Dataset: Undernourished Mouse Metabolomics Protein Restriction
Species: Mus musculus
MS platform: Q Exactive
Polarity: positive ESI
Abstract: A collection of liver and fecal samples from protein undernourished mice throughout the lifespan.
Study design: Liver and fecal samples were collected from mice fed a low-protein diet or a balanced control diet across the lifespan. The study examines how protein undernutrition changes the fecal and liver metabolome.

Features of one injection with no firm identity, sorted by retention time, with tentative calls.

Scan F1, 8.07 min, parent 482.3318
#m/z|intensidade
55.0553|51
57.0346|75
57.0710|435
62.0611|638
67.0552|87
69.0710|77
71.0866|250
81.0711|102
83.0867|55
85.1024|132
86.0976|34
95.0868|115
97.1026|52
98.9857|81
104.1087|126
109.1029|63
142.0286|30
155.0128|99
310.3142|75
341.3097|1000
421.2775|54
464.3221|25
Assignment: Ion formula probably C27H48NO4S+. The call may need more than this one scan.
Annotated peaks: 421.2775: C25H41O3S+ (loss of C2H7NO); 341.3097: C24H39N+•; 83.0867: C6H11+; 71.0866: C5H11+; 69.0710: C5H9+; 67.0552: C5H7+; 62.0611: C2H8NO+; 57.0710: C4H9+; 57.0346: C3H5O+; 55.0553: C4H7+
Candidates for C27H47NO4S [M+H]+, with the chance of each: CC(CCC(=O)NCCS(C)=O)C1CCC2C3C(O)CC4CC(O)CCC4(C)C3CCC12C (0.12); CC(CCC(=O)NCCS(C)=O)C1CCC2C3CCC4CC(O)CCC4(C)C3CC(O)C12C (0.08); none of these (0.80)

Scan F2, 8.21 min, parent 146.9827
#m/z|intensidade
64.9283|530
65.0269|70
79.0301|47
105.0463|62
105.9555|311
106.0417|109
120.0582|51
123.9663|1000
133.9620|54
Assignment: Likely inorganic or metal-containing ion.

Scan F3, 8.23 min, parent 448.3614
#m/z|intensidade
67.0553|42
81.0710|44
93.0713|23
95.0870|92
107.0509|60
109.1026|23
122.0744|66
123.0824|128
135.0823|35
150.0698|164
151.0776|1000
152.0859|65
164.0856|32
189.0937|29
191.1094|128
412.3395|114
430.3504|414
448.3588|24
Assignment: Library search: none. Formula: undetermined. Neutral losses: H2O to 430.3504, 2 H2O to 412.3395.

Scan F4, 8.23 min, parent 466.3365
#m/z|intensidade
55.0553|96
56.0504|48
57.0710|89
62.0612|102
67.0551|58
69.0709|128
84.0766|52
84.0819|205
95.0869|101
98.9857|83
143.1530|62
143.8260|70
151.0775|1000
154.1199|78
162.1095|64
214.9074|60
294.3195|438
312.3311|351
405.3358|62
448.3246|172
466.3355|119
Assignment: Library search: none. Formula: undetermined. Neutral losses: H2O to 448.3246. Small ions: 67.0551 C5H7+.

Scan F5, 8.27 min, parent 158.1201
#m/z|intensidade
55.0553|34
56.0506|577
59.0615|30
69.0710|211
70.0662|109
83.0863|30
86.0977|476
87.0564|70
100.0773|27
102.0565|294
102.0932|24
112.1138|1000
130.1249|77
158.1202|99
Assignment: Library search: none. Formula: undetermined. Neutral losses: CH2O2 to 112.1138, C4H8 to 102.0565.

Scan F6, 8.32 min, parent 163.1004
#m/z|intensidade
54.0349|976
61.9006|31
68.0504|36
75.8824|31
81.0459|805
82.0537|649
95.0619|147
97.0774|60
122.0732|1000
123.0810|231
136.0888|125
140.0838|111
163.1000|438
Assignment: The ion at 82.0537 would be the monomer if this is a proton-bound dimer. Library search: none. Formula: undetermined. Neutral losses: HCN to 136.0888. Small ions: 123.0810 C8H11O+.

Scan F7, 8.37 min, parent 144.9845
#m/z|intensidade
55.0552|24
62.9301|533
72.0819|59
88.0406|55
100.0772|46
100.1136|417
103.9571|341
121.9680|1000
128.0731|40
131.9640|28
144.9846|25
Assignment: Likely inorganic or metal-containing ion.

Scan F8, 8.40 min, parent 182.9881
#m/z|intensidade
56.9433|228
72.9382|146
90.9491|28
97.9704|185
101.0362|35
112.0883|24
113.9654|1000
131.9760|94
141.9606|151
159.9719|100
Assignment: Likely inorganic or metal-containing ion.

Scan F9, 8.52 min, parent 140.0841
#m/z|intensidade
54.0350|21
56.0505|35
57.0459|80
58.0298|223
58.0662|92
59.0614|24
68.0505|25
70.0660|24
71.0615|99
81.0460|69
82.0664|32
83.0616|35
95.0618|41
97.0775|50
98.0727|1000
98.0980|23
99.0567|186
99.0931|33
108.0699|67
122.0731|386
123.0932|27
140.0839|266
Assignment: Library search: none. Formula: undetermined. Neutral losses: H2O to 122.0731, C2H2O to 98.0727.

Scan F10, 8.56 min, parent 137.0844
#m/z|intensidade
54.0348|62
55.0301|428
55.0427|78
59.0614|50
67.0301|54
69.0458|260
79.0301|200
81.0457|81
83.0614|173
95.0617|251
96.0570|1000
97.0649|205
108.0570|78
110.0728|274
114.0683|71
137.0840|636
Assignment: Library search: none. Formula: undetermined. Neutral losses: HCN to 110.0728. Small ions: 97.0649 C6H9O+.

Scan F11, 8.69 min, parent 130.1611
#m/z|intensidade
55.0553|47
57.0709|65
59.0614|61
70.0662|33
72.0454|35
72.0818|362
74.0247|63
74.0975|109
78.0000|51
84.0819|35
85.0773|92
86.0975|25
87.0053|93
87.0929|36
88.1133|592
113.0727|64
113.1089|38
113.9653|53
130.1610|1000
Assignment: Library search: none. Formula: undetermined. Neutral losses: C3H6 to 88.1133, C4H8 to 74.0975.

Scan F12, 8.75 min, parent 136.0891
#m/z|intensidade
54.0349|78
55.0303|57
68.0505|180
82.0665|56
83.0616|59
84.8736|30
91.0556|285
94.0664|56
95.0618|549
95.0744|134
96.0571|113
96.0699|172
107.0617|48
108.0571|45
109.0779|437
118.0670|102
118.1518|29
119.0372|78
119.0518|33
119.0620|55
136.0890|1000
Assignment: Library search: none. Formula: undetermined. Neutral losses: NH3 to 119.0620, HCN to 109.0779.

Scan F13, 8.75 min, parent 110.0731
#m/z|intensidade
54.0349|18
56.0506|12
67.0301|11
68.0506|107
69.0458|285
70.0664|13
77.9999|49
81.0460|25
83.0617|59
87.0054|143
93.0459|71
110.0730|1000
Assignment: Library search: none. Formula: undetermined. Neutral losses: NH3 to 93.0459, HCN to 83.0617.

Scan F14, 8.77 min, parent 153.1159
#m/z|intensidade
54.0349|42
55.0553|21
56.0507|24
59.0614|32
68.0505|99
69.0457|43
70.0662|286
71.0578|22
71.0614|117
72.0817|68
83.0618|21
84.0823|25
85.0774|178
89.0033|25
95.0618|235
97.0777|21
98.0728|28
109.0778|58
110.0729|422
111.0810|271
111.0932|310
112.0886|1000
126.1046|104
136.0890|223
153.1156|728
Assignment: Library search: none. Formula: undetermined. Neutral losses: NH3 to 136.0890, HCN to 126.1046. Small ions: 111.0810 C7H11O+.

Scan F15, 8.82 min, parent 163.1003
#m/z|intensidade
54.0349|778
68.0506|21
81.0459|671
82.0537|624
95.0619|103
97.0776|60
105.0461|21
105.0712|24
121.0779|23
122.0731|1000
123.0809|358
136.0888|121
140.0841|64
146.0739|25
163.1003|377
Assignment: The ion at 82.0537 would be the monomer if this is a proton-bound dimer. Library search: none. Formula: undetermined. Neutral losses: HCN to 136.0888. Small ions: 123.0809 C8H11O+.

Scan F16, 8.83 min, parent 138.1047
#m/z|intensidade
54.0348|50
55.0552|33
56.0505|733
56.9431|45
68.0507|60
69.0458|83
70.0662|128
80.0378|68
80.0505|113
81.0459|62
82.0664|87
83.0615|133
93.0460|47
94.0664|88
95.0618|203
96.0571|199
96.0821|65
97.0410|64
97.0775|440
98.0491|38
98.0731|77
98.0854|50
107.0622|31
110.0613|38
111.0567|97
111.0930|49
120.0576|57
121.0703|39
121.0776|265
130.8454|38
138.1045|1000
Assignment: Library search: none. Formula: undetermined. Neutral losses: NH3 to 121.0776, C3H6 to 96.0571.
